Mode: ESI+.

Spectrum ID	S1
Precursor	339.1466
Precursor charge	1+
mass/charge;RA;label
339.1434;100.0;C17H23O7+ (precursor)
321.1332;68.2;C17H21O6+ loss of H2O
307.0823;58.6;
279.0875;59.6;C14H15O6+ loss of C3H8O
261.1127;83.4;C15H17O4+ loss of C2H6O3
261.0763;72.1;C14H13O5+ loss of C3H10O2
247.0960;60.5;C14H15O4+ loss of C3H8O3
247.0595;69.9;
243.1019;56.9;C15H15O3+ loss of C2H8O4
233.0801;63.1;
219.0655;77.2;C12H11O4+
215.1067;61.5;C14H15O2+
201.0906;60.2;C13H13O2+
173.0962;62.3;C12H13O+
//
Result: Ion C17H23O7+, likely [M+H]+ of C17H22O7; structure open. Elutes at 3.7 min.

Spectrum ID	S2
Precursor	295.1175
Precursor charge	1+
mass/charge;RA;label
295.1181;100.0;C15H19O6+ (precursor)
277.1445;84.4;
263.0931;63.8;C14H15O5+ loss of CH4O
235.0957;76.8;
235.0600;75.2;C12H11O5+ loss of C3H8O
231.1378;66.4;
217.1218;72.8;C14H17O2+ loss of CH2O4
217.0858;79.2;C13H13O3+ loss of C2H6O3
203.1060;56.4;
203.0701;74.7;C12H11O3+ loss of C3H8O3
203.0340;78.7;
189.0907;72.6;C12H13O2+
175.0753;80.4;C11H11O2+
161.0961;56.3;C11H13O+
//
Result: Ion C15H19O6+, likely [M+H]+ of C15H18O6; structure open. A better scan would help confirm this. Elutes at 3.7 min.
Chance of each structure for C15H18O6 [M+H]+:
- Merrilactone A, CC12OC3C4(C)C(=O)OCC4(C)C4(CC1O)OC(=O)CC324 (0.16)
- not listed (0.84)

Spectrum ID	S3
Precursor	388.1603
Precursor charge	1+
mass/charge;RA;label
353.1603;36.2;
353.1230;48.7;C17H21O8+ loss of H2O + NH3
339.1082;38.8;C16H19O8+ loss of CH7NO
321.1337;34.1;
321.0974;48.0;C16H17O7+ loss of CH9NO2
307.1181;27.9;C16H19O6+ loss of CH7NO3
293.1385;24.9;C16H21O5+ loss of CH5NO4
293.1025;47.3;C15H17O6+ loss of C2H9NO3
275.1282;28.4;C16H19O4+
275.0920;27.8;C15H15O5+
261.0764;38.6;C14H13O5+
233.0807;32.0;
195.0652;34.1;C10H11O4+
167.0704;100.0;C9H11O3+
//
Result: Ion C17H26NO9+, likely [M+NH4]+ of C17H22O9; structure open. A better scan would help confirm this. Elutes at 3.8 min.

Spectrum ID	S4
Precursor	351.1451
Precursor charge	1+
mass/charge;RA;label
351.1434;100.0;C18H23O7+ (precursor)
333.1352;33.2;C18H21O6+ loss of H2O
319.1240;35.6;
319.0821;31.6;
291.1251;25.4;C16H19O5+ loss of C2H4O2
273.1132;35.3;C16H17O4+ loss of C2H6O3
273.0770;25.9;C15H13O5+ loss of C3H10O2
259.0587;29.8;
245.1167;27.0;C15H17O3+
231.0647;27.0;C13H11O4+
227.1073;32.1;C15H15O2+
213.0912;32.1;C14H13O2+
199.1114;25.7;C14H15O+
99.0445;25.7;C5H7O2+
//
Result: Ion formula probably C18H23O7+. Elutes at 3.8 min.

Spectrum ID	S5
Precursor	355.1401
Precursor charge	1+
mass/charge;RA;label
355.1380;89.4;C17H23O8+ (precursor)
323.1143;68.4;C16H19O7+ loss of CH4O
305.1021;75.0;C16H17O6+ loss of CH6O2
277.1072;93.5;C15H17O5+ loss of C2H6O3
263.0905;85.9;
245.0808;97.0;C14H13O4+
235.0958;62.5;
231.1016;83.3;C14H15O3+
231.0653;61.3;
217.0860;100.0;C13H13O3+
203.1067;60.2;C13H15O2+
203.0704;70.9;C12H11O3+
189.0909;69.4;C12H13O2+
175.0754;61.2;C11H11O2+
//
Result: Ion formula probably C17H23O8+. Elutes at 3.8 min.

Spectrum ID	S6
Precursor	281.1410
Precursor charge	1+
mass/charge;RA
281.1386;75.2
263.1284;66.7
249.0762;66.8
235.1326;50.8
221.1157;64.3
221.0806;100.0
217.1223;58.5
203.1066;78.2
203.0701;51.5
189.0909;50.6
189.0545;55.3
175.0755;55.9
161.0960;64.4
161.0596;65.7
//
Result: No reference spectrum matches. No formula scored well. Elutes at 3.8 min.

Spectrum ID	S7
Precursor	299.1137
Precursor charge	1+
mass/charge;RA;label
267.0868;41.0;C13H15O6+ loss of CH4O
249.1126;35.5;
239.0910;54.9;C12H15O5+ loss of C2H4O2
235.0599;56.5;C12H11O5+ loss of C2H8O2
221.1164;37.3;
221.0808;58.7;C12H13O4+ loss of C2H6O3
207.0652;100.0;C11H11O4+ loss of C3H8O3
193.0860;35.9;C11H13O3+
193.0496;35.4;C10H9O4+
189.0909;29.8;C12H13O2+
189.0546;35.1;C11H9O3+
179.0704;66.7;C10H11O3+
161.0961;31.7;C11H13O+
161.0598;40.8;C10H9O2+
//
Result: Ion C14H19O7+, likely [M+H]+ of C14H18O7; structure open. Elutes at 3.8 min.

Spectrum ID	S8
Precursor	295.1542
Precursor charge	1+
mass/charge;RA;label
295.1539;72.9;C16H23O5+ (precursor)
277.1438;68.7;C16H21O4+ loss of H2O
263.0920;70.6;
263.0555;54.1;
245.0443;55.6;
235.0951;93.8;
235.0602;62.0;
217.1219;76.3;C14H17O2+ loss of C2H6O3
217.0859;85.5;C13H13O3+ loss of C3H10O2
217.0503;56.6;
203.0701;81.9;
203.0339;82.4;
189.0911;76.5;C12H13O2+
175.0754;100.0;C11H11O2+
//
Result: Ion formula C16H23O5+; adduct and structure open. A better scan would help confirm this. Elutes at 3.9 min.

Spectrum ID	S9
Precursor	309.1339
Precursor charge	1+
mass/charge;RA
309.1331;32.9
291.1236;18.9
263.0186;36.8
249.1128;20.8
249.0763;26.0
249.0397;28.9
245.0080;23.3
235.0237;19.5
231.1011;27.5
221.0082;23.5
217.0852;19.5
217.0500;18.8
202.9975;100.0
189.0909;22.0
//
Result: Ion formula C16H21O6+; adduct and structure open. A better scan would help confirm this. Elutes at 3.9 min.

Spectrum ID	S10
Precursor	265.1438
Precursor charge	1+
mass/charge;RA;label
265.1447;77.4;C15H21O4+ (precursor)
247.1341;66.7;C15H19O3+ loss of H2O
233.0803;100.0;
233.0450;39.3;
219.1379;39.2;C14H19O2+ loss of CH2O2
205.1220;52.1;C13H17O2+ loss of C2H4O2
205.0871;60.1;C12H13O3+ loss of C3H8O
205.0498;90.7;
187.1118;40.8;C13H15O+ loss of C2H6O3
187.0754;37.8;C12H11O2+ loss of C3H10O2
177.0910;41.5;C11H13O2+ loss of C4H8O2
177.0549;43.1;C10H9O3+ loss of C5H12O
159.1168;42.1;C12H15+
159.0805;45.4;C11H11O+
//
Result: Ion C15H21O4+, likely [M+H]+ of C15H20O4; structure open. Elutes at 3.9 min.
Chance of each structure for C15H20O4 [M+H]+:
- CC(C(=O)O)=C1CCC2(C)CCC(=O)C(C)C2C1=O (0.08)
- C=C1C(=O)OC2CC(C)C3CC(=O)OCC3(C)CC12 (0.06)
- not listed (0.86)

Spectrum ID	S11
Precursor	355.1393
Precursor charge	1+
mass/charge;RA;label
323.1137;50.3;C16H19O7+ loss of CH4O
323.0779;56.8;
305.1026;61.2;C16H17O6+ loss of CH6O2
277.1076;75.3;C15H17O5+ loss of C2H6O3
263.0923;71.6;C14H15O5+ loss of C3H8O3
245.0812;85.2;C14H13O4+
235.0957;52.5;
231.1012;51.1;C14H15O3+
231.0652;53.3;
217.0860;92.2;C13H13O3+
203.0704;77.0;C12H11O3+
189.0910;65.8;C12H13O2+
175.0753;62.4;C11H11O2+
148.0757;100.0;
//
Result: Ion formula probably C17H23O8+. Elutes at 3.9 min.

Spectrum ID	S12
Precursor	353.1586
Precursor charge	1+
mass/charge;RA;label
353.1591;97.4;C18H25O7+ (precursor)
335.1492;65.6;C18H23O6+ loss of H2O
303.1238;65.7;C17H19O5+ loss of CH6O2
293.1026;67.6;C15H17O6+ loss of C3H8O
275.1282;100.0;C16H19O4+ loss of C2H6O3
275.0920;75.2;C15H15O5+ loss of C3H10O2
261.1129;63.9;C15H17O4+ loss of C3H8O3
261.0762;83.4;
257.1172;72.0;C16H17O3+ loss of C2H8O4
247.0963;63.2;C14H15O4+
233.0806;81.3;C13H13O4+
229.1217;67.6;C15H17O2+
215.1062;80.9;C14H15O2+
215.0706;98.7;
//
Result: Ion C18H25O7+, likely [M+H]+ of C18H24O7; structure open. A better scan would help confirm this. Elutes at 3.9 min.

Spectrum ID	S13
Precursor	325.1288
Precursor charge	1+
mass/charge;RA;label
325.1269;95.1;C16H21O7+ (precursor)
293.1026;65.3;C15H17O6+ loss of CH4O
265.1075;74.8;C14H17O5+ loss of C2H4O2
247.1332;64.2;C15H19O3+ loss of CH2O4
247.0968;100.0;C14H15O4+ loss of C2H6O3
233.0808;94.3;C13H13O4+ loss of C3H8O3
233.0452;64.9;
229.1224;58.2;C15H17O2+ loss of CH4O5
219.1011;68.9;C13H15O3+
215.0708;61.4;C13H11O3+
205.0858;82.7;C12H13O3+
191.0703;57.9;C11H11O3+
187.0754;72.4;C12H11O2+
159.0806;63.2;C11H11O+
//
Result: Ion formula probably C16H21O7+. A better scan would help confirm this. Elutes at 3.9 min.

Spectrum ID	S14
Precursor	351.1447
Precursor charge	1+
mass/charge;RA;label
351.1441;100.0;C18H23O7+ (precursor)
333.1340;33.5;C18H21O6+ loss of H2O
319.1216;42.2;
291.1247;32.2;C16H19O5+ loss of C2H4O2
291.0866;34.5;C15H15O6+ loss of C3H8O
273.1493;32.8;C17H21O3+ loss of CH2O4
273.1133;40.8;C16H17O4+ loss of C2H6O3
259.0945;31.5;
259.0606;37.0;
231.1008;41.1;
231.0651;34.9;C13H11O4+
217.0847;32.1;
213.0915;34.4;C14H13O2+
185.0958;32.5;C13H13O+
//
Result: Ion formula probably C18H23O7+. Elutes at 4.0 min.

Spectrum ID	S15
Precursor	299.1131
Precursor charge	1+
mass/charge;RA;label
267.0878;31.4;C13H15O6+ loss of CH4O
249.1121;34.5;
239.0909;39.6;C12H15O5+ loss of C2H4O2
235.0602;40.2;C12H11O5+ loss of C2H8O2
221.1166;34.8;C13H17O3+ loss of CH2O4
221.0812;32.9;C12H13O4+ loss of C2H6O3
207.1011;31.9;C12H15O3+ loss of C2H4O4
207.0652;100.0;C11H11O4+ loss of C3H8O3
193.0861;28.1;C11H13O3+
193.0498;26.3;C10H9O4+
189.0910;30.3;C12H13O2+
189.0548;25.1;C11H9O3+
179.0705;58.9;C10H11O3+
161.0961;30.7;C11H13O+
//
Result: Ion C14H19O7+, likely [M+H]+ of C14H18O7; structure open. Elutes at 4.0 min.

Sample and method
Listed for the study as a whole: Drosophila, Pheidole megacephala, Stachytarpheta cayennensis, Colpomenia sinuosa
Mass spectrometer: Q Exactive
Preparation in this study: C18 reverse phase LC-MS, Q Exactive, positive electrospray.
Sample: method: C18 reverse phase, positive mode, Q Exactive
Title: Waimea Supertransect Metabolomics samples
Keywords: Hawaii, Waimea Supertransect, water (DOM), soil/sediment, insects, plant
